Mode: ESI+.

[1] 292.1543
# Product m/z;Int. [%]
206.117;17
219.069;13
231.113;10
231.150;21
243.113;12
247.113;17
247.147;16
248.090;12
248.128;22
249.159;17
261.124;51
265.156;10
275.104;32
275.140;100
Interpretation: Reads as calcium adduct ion (CaC11H25N4ONa+). (p = 0.68). RT = 195 s

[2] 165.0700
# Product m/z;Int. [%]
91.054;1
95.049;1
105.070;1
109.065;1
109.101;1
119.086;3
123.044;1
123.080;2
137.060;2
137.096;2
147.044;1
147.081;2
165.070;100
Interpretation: Unknown. RT = 115 s

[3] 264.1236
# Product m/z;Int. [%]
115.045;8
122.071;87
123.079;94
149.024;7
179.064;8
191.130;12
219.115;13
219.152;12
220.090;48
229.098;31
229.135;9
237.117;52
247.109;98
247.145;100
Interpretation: By mass alone: 122.071 C6H8N3+. RT = 177 s

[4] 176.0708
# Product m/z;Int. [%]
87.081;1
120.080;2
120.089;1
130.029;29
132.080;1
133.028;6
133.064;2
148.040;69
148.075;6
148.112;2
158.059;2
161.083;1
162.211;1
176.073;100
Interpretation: Mass differences fit C2H4 to 148.040, C2H6O to 130.029. Tentative formulas, best first: C10H10NO2+ 0.94. Under C10H10NO2+: assigned ions: 148.075 C9H10NO+, 148.040 C8H6NO2+, 133.028 C8H5O2+. RT = 123 s

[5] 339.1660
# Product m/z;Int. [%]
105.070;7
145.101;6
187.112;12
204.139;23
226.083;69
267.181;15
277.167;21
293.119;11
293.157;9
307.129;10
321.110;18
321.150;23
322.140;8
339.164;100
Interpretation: Mass differences fit NH3 to 322.140. By mass alone: 145.101 C11H13+, 105.070 C8H9+. RT = 171 s

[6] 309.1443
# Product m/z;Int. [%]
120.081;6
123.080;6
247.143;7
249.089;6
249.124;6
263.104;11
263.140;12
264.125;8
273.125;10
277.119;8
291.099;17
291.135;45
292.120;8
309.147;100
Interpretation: Mass differences fit CH4O to 277.119, C2H4O2 to 249.124. By mass alone: 120.081 C8H10N+. RT = 170 s

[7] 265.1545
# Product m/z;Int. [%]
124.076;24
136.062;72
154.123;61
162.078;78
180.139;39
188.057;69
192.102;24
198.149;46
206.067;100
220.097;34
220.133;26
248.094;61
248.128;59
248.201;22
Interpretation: Mass differences fit NH3 to 248.128, CH3NO to 220.133, C2H7N to 220.097. By mass alone: 154.123 C9H16NO+, 124.076 C7H10NO+. RT = 122 s

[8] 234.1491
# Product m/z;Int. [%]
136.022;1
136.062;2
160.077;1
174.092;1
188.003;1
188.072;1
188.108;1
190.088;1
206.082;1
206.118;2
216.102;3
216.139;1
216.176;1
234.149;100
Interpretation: Ion formula C14H20NO2+; adduct and structure open. This scan alone may not settle the call. RT = 179 s

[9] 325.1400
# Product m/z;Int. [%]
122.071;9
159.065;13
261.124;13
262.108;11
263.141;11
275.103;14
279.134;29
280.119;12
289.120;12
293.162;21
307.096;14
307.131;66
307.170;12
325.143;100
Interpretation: Mass differences fit 2 H2O to 289.120, CH3NO to 280.119, CH2O2 to 279.134, CH2O2 + H2O to 261.124. By mass alone: 159.065 C7H11O4+, 122.071 C6H8N3+. RT = 137 s

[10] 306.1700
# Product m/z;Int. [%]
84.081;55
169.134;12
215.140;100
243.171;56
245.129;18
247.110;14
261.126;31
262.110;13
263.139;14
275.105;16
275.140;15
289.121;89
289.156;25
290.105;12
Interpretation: Ion formula C17H24NO4+; adduct and structure open. This scan alone may not settle the call. Much of the strong signal is not assigned to this ion. RT = 128 s

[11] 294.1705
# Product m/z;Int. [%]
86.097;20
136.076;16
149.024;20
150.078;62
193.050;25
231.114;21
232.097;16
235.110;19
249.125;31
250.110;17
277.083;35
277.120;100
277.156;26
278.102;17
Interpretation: Tentative composition C16H24NO4+. This scan alone may not settle the call. Much of the strong signal is not assigned to this ion. RT = 117 s

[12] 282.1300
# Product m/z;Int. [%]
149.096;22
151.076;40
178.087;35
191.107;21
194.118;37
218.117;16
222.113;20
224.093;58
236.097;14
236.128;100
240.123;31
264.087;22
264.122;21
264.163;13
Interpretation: No confident match or formula. RT = 111 s

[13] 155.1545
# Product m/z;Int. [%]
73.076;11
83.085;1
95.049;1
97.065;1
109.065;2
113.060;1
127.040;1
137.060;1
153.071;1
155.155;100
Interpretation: Likely formula C9H18N2 ([M+H]+, ion C9H19N2+). (p = 0.76). RT = 168 s.
Structure candidates for C9H18N2 [M+H]+, most likely first: N'-cyclohexyl-N,N-dimethylmethanimidamide, CN(C)C=NC1CCCCC1, p=0.07; N'-cyclohexylpropanimidamide, CCC(N)=NC1CCCCC1, p=0.03; not listed, p=0.90
Assigned peaks: m/z 73.076 C3H9N2+ (C6H10 lost); m/z 83.085 C6H11+ (C3H8N2 lost); m/z 155.155 C9H19N2+ precursor

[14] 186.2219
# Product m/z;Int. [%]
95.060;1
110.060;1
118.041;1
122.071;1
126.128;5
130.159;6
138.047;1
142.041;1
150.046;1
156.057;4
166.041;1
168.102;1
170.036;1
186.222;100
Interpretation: Ion formula C12H28N+; adduct and structure open. RT = 191 s

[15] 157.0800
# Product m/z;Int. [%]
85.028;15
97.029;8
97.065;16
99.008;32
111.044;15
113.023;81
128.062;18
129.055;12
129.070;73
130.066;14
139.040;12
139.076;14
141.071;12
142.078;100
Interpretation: No annotation. RT = 116 s

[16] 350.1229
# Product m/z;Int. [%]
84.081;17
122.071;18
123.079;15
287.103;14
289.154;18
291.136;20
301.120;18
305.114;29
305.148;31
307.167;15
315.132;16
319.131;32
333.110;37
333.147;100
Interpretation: By mass alone: 122.071 C6H8N3+, 84.081 C5H10N+. Commonly read as 84.081 (lysine or pipecolate immonium), though other structures fit. RT = 195 s

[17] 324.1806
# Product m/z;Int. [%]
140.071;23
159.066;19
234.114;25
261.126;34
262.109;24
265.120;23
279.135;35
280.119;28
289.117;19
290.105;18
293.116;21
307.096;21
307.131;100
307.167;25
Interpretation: By mass alone: 159.066 C7H11O4+, 140.071 C7H10NO2+. RT = 169 s

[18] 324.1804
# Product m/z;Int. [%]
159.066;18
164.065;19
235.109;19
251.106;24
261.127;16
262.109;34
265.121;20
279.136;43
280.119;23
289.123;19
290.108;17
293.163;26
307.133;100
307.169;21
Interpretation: By mass alone: 159.066 C8H7N4+. RT = 125 s

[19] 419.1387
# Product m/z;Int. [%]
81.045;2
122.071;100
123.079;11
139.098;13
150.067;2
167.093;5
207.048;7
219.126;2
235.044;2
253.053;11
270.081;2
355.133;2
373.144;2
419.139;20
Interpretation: Tentative composition C19H23N4O5S+. (p = 0.66). RT = 161 s.
Structure candidates for C19H22N4O5S [M+H]+, most likely first: CC(=C(CCOC(=O)c1ccccc1)S(=O)O)N(C=O)Cc1cnc(C)nc1N, p=0.10; not listed, p=0.90
Assigned peaks: m/z 122.071 C6H8N3+; m/z 123.079 C6H9N3+•; m/z 139.098 C6H11N4+; m/z 167.093 C7H11N4O+; m/z 207.048 C11H11O2S+; m/z 253.053 C12H13O4S+; m/z 419.139 C19H23N4O5S+ precursor

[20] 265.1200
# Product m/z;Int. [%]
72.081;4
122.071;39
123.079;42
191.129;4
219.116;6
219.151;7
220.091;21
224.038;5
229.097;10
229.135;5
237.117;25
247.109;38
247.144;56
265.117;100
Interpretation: Mass differences fit H2O to 247.109. By mass alone: 122.071 C6H8N3+, 72.081 C4H10N+. RT = 180 s

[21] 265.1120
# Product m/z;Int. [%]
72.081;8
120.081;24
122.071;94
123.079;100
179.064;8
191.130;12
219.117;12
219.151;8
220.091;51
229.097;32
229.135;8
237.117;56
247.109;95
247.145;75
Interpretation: Mass differences fit CO to 237.117, CH3NO to 220.091. By mass alone: 122.071 C6H8N3+, 120.081 C8H10N+, 72.081 C4H10N+. Commonly read as 120.081 (phenylalanine immonium), though other structures fit. RT = 170 s

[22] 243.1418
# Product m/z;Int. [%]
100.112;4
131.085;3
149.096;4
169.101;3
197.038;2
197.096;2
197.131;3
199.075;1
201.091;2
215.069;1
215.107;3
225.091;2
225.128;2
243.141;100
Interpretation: No annotation. RT = 128 s

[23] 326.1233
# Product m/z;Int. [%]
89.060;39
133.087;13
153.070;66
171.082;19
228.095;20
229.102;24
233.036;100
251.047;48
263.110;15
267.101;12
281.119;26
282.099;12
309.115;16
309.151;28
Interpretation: By mass alone: 153.070 C12H9+, 89.060 C4H9O2+. Commonly read as 89.060 (polyethylene glycol unit), though other structures fit. RT = 114 s

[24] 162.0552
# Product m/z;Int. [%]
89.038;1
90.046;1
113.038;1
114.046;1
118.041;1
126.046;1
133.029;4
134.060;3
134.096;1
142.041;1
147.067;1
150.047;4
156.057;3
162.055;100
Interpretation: Ion formula C9H8NO2+; adduct and structure open. RT = 140 s

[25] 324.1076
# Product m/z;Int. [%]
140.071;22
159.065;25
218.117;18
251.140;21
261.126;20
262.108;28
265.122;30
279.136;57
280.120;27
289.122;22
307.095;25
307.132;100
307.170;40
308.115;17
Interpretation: By mass alone: 159.065 C7H11O4+. RT = 186 s

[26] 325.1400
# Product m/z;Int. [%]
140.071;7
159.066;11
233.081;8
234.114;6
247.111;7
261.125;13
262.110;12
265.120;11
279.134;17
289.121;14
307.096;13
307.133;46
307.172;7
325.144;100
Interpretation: Mass differences fit CH2O2 to 279.134. By mass alone: 159.066 C8H7N4+. RT = 116 s

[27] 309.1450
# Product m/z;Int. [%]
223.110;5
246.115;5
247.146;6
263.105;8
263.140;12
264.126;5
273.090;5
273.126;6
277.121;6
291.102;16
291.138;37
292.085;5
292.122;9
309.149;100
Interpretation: Mass differences fit CH2O2 to 263.140. RT = 133 s

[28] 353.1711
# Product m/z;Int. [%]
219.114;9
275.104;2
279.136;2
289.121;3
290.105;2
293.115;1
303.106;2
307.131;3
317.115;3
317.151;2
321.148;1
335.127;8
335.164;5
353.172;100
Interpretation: Mass differences fit 2 H2O to 317.151. RT = 196 s

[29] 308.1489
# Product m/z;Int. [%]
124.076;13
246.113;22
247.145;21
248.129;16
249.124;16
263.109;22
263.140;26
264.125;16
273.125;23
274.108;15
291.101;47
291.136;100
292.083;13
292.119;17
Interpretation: By mass alone: 124.076 C7H10NO+. RT = 160 s

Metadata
Source given for the study: environmental samples
Mass spectrometer: Q Exactive
Preparation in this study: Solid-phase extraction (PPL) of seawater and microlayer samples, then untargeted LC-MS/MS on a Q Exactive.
Extract: solid-phase extraction (PPL)
Setting: seaspray mesocosm
Material: total organic matter
Data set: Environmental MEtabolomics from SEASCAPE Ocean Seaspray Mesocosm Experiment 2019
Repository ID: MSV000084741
